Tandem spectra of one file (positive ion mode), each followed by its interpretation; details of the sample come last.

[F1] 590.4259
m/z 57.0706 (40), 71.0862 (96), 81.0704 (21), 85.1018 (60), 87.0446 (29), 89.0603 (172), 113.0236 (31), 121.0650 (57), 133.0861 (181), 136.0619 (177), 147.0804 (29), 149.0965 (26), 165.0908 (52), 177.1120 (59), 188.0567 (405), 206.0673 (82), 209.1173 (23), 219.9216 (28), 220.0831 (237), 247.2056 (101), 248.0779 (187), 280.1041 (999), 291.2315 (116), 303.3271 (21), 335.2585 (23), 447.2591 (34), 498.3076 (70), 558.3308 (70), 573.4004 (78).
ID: Ion formula probably C31H60NO9+. Observed at 12.5 min.
Peak formulas, by exact mass: 71.0862: C5H11+ | 85.1018: C6H13+ | 121.0650: C8H9O+ | 165.0908: C10H13O2+ | 206.0673: C7H12NO6+ | 247.2056: C17H27O+ | 248.0779: C9H14NO7+ | 280.1041: C10H18NO8+ | 291.2315: C19H31O2+ | 573.4004: C31H57O9+

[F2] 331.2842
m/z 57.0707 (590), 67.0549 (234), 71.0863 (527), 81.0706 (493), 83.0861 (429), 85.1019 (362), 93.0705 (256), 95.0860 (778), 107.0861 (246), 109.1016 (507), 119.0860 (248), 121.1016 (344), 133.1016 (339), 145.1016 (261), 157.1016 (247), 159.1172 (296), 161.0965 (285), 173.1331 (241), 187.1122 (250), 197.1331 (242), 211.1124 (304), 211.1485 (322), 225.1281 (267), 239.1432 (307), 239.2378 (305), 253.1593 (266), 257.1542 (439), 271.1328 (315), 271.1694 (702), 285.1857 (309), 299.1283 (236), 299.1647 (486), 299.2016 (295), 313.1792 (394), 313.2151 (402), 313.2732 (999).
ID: A weak lead: MG 16:0, C19H38O4, [M+H]+. Observed at 12.2 min.
Peak formulas, by exact mass: 57.0707: C4H9+ | 67.0549: C5H7+ | 71.0863: C5H11+ | 81.0706: C6H9+ | 83.0861: C6H11+ | 85.1019: C6H13+ | 93.0705: C7H9+ | 95.0860: C7H11+ | 107.0861: C8H11+ | 109.1016: C8H13+ | 119.0860: C9H11+ | 121.1016: C9H13+ | 133.1016: C10H13+ | 145.1016: C11H13+ | 159.1172: C12H15+ | 173.1331: C13H17+ | 239.2378: C16H31O+ | 313.2732: C19H37O3+

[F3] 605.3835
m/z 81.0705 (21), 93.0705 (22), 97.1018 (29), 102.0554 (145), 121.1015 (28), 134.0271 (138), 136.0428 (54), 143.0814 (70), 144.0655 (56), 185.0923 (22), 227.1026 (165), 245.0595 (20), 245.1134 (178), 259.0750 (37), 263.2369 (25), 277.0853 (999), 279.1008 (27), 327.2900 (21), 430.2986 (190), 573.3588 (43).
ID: Small ions: 144.0655 C6H10NO3+, 143.0814 C6H11N2O2+, 102.0554 C4H8NO2+. Observed at 12.2 min.

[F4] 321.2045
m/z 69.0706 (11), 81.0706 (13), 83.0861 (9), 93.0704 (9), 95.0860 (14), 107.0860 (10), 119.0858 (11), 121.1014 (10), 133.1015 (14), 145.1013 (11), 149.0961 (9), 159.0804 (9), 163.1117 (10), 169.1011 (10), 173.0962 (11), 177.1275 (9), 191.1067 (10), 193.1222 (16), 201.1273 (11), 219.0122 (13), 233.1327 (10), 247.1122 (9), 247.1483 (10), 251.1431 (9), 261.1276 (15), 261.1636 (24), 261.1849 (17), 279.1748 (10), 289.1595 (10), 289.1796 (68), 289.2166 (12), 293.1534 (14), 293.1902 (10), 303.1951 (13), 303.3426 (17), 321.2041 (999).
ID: Mass differences fit H2O to 303.1951, CH4O to 289.1796, C2H4O2 to 261.1849. Small ions: 149.0961 C10H13O+, 145.1013 C11H13+, 133.1015 C10H13+, 121.1014 C9H13+, 119.0858 C9H11+, 107.0860 C8H11+, 95.0860 C7H11+, 93.0704 C7H9+, 83.0861 C6H11+, 81.0706 C6H9+, 69.0706 C5H9+. Observed at 12.2 min.

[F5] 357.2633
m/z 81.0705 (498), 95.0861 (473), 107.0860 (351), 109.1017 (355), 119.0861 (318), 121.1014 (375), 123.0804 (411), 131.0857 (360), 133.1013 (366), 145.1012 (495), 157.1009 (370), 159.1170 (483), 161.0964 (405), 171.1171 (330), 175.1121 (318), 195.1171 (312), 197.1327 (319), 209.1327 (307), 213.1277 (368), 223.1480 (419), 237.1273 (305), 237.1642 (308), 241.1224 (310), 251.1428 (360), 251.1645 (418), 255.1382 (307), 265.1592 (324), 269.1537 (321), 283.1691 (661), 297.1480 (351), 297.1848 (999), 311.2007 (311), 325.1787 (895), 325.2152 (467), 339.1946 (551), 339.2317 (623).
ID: Ion formula probably C20H37O5+. Observed at 12.5 min.

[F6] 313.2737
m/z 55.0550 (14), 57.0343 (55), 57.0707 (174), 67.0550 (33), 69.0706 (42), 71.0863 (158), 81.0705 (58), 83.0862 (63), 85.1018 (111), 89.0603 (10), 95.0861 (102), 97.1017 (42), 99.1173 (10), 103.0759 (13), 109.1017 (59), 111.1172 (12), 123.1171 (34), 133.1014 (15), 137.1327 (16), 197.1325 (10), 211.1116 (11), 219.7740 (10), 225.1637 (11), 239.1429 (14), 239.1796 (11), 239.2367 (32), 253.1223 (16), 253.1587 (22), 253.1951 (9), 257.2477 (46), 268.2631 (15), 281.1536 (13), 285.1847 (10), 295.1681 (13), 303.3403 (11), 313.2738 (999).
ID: Likely the lipid MG 16:0 (C19H38O4, [M+H-H2O]+). Observed at 12.3 min.
Peak formulas, by exact mass: 55.0550: C4H7+ | 57.0343: C3H5O+ | 57.0707: C4H9+ | 67.0550: C5H7+ | 69.0706: C5H9+ | 71.0863: C5H11+ | 81.0705: C6H9+ | 83.0862: C6H11+ | 85.1018: C6H13+ | 95.0861: C7H11+ | 97.1017: C7H13+ | 99.1173: C7H15+ | 103.0759: C5H11O2+ | 109.1017: C8H13+ | 111.1172: C8H15+ | 123.1171: C9H15+ | 133.1014: C10H13+ | 137.1327: C10H17+ | 239.2367: C16H31O+ | 257.2477: C16H33O2+ | 313.2738: C19H37O3+ precursor

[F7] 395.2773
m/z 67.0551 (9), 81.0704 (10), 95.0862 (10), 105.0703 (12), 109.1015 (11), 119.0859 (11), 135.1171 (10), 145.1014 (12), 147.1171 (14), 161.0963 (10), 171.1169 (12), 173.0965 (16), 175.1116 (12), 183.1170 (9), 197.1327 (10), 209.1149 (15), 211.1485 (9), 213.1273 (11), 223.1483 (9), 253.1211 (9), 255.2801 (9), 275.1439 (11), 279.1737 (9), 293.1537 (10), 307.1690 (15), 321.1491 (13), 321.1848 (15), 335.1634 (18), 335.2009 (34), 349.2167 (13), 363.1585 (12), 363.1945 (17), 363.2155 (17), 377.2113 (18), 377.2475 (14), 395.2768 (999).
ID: Small ions: 171.1169 C13H15+, 147.1171 C11H15+, 145.1014 C11H13+, 135.1171 C10H15+, 119.0859 C9H11+, 109.1015 C8H13+, 105.0703 C8H9+, 95.0862 C7H11+, 81.0704 C6H9+. Observed at 12.4 min.

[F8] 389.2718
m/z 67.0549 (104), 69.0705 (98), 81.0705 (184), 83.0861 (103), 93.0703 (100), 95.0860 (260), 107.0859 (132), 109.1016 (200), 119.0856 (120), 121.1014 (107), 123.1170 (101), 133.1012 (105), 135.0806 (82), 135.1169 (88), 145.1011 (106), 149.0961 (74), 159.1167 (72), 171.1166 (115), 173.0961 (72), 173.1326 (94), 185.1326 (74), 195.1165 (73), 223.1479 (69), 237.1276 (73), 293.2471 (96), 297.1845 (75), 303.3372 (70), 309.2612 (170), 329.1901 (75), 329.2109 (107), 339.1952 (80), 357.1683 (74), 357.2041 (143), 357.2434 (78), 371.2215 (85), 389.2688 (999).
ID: Tentative formulas, best first: C21H41O4S+ (90% of fragment height). Top candidate: [M+H]+ of C21H40O4S. If C21H41O4S+: fragment formulas: 309.2612 C20H37S+, 293.2471 C19H33O2+, 185.1326 C14H17+, 173.1326 C13H17+, 173.0961 C12H13O+, 171.1166 C13H15+, 159.1167 C12H15+, 149.0961 C10H13O+, 145.1011 C11H13+, 135.1169 C10H15+, 135.0806 C9H11O+, 133.1012 C10H13+, 123.1170 C9H15+, 121.1014 C9H13+, 119.0856 C9H11+, 109.1016 C8H13+, 107.0859 C8H11+, 95.0860 C7H11+, 93.0703 C7H9+, 83.0861 C6H11+, 81.0705 C6H9+, 69.0705 C5H9+, 67.0549 C5H7+. Observed at 12.4 min.

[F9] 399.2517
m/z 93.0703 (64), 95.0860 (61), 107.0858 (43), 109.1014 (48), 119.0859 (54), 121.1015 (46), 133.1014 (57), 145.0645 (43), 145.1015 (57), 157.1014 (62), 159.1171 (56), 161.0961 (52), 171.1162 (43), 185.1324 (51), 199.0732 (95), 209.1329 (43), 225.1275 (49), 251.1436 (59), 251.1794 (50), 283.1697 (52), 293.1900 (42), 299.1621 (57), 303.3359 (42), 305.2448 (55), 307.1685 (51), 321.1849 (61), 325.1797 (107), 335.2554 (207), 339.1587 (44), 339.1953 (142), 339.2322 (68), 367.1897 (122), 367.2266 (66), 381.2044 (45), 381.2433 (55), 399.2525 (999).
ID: Ion formula probably C18H40O7P+. A better scan would help confirm this. Observed at 12.4 min.

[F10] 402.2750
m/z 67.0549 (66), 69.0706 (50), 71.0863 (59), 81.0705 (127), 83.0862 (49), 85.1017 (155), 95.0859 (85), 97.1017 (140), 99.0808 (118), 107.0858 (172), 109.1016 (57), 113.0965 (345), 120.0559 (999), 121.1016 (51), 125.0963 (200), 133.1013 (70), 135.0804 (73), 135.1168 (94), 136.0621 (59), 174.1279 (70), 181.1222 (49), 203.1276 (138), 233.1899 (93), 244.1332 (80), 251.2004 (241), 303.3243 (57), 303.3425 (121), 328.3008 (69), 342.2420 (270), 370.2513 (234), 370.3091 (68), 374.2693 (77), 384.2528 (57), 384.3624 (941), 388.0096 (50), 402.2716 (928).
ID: Small ions: 174.1279 C12H16N+, 136.0621 C5H6N5+, 135.1168 C10H15+, 135.0804 C9H11O+, 133.1013 C10H13+, 125.0963 C8H13O+, 121.1016 C9H13+, 120.0559 C6H6N3+, 113.0965 C7H13O+, 109.1016 C8H13+, 107.0858 C8H11+, 99.0808 C6H11O+, 97.1017 C7H13+, 95.0859 C7H11+, 85.1017 C6H13+, 81.0705 C6H9+, 71.0863 C5H11+, 69.0706 C5H9+, 67.0549 C5H7+. Observed at 12.4 min.

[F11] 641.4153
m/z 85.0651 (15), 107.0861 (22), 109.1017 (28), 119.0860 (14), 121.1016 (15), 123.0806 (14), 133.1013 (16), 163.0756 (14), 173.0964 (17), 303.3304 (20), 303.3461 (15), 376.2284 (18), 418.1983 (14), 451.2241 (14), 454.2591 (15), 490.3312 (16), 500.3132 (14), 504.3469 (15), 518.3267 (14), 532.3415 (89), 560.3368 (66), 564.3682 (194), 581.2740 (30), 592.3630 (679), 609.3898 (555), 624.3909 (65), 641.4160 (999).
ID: Mass differences fit CH4O to 609.3898. Tentative formulas, best first: C37H57N2O7+ (91% of fragment height). If C37H57N2O7+: fragment formulas: 624.3909 C37H54NO7+, 609.3898 C36H53N2O6+, 592.3630 C36H50NO6+, 564.3682 C35H50NO5+, 560.3368 C35H46NO5+, 532.3415 C34H46NO4+, 109.1017 C8H13+. Observed at 12.1 min.

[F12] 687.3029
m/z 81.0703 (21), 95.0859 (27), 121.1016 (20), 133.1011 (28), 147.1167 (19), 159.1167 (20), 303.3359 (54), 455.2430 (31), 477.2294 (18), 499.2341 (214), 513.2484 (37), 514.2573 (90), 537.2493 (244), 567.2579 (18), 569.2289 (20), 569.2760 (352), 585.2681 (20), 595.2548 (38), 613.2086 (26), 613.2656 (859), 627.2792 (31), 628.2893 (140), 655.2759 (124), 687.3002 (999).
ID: Ion formula probably C37H43N4O9+. Observed at 12.2 min.
Peak formulas, by exact mass: 513.2484: C29H37O8+ | 595.2548: C34H35N4O6+ | 613.2656: C34H37N4O7+ | 655.2759: C36H39N4O8+ | 687.3002: C37H43N4O9+ precursor

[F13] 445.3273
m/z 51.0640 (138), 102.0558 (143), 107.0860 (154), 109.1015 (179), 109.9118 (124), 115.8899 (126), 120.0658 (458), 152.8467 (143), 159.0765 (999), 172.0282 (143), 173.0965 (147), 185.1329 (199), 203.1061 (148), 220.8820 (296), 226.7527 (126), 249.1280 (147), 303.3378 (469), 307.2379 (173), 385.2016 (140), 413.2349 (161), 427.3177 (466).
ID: Ion formula probably C23H45N2O6+. Observed at 12.3 min.
Possible structures for C23H44N2O6 [M+H]+ (probability): CCCCCCCCCCCC(=O)NC(C(=O)NC(C(=O)O)C(C)O)C(O)CCCC 0.14 | CCCCCCCCCCCCCC(=O)NC(C(=O)NC(C(=O)O)C(C)O)C(O)CC 0.05 | none of these 0.81
Peak formulas, by exact mass: 102.0558: C4H8NO2+ | 107.0860: C8H11+ | 109.1015: C8H13+ | 120.0658: C4H10NO3+ | 159.0765: C6H11N2O3+ | 173.0965: C12H13O+ | 185.1329: C14H17+ | 427.3177: C23H43N2O5+

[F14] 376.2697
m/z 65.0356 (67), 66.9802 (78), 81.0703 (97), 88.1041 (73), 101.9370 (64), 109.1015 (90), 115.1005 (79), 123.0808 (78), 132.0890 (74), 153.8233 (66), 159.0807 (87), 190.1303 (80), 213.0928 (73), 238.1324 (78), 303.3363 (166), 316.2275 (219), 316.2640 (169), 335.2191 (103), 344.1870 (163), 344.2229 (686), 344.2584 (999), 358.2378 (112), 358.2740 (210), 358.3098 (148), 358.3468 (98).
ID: Small ions: 123.0808 C8H11O+, 109.1015 C8H13+, 81.0703 C6H9+. Observed at 12.3 min.

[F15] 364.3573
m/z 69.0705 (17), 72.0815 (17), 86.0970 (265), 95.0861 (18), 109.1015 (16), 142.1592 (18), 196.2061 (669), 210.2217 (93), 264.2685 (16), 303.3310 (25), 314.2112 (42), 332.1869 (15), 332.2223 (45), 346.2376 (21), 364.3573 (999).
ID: Ion formula probably C24H46NO+. Observed at 12.1 min.
Peak formulas, by exact mass: 86.0970: C5H12N+ | 196.2061: C13H26N+ | 210.2217: C14H28N+ | 364.3573: C24H46NO+ precursor

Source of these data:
Listed for the study as a whole: Synechococcus, environmental samples
Instrument: Orbitrap QExactive HF
Preparation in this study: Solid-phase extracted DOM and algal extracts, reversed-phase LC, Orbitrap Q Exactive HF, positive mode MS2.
Run details: material: mixture of algal extract and marine DOM
Project: DOM Interlab-LCMS 2021 - lab15
